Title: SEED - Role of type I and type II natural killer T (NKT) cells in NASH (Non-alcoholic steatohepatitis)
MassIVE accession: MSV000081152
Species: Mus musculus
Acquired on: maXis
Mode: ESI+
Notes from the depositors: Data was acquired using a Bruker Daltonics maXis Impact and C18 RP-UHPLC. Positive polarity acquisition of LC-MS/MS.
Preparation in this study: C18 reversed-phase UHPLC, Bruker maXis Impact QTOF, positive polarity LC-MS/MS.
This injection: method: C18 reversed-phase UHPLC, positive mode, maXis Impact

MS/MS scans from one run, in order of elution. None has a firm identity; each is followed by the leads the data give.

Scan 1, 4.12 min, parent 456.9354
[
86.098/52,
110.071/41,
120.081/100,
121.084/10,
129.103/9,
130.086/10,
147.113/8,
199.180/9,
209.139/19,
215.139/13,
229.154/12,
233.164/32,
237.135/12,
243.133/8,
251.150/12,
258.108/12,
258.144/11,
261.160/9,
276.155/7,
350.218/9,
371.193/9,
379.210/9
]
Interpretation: Fragments with one fitting formula: 147.113 C6H15N2O2+, 130.086 C6H12NO2+, 129.103 C6H13N2O+, 110.071 C5H8N3+. Often a marker: 110.071 (histidine immonium); isomers are possible.

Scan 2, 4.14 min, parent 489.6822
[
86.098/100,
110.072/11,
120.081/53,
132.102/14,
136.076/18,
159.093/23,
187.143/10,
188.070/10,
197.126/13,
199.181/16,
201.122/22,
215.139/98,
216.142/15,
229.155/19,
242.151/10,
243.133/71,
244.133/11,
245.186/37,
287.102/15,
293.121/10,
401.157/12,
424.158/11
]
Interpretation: Fragments with one fitting formula: 136.076 C8H10NO+, 132.102 C6H14NO2+. Often a marker: 136.076 (tyrosine immonium); isomers are possible.

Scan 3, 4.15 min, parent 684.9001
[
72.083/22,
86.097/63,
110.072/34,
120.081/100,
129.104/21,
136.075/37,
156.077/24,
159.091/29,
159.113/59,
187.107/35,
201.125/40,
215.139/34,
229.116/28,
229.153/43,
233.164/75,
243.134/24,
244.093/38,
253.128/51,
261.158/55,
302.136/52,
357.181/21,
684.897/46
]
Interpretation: Fragments with one fitting formula: 136.075 C8H10NO+. Often a marker: 136.075 (tyrosine immonium); isomers are possible.
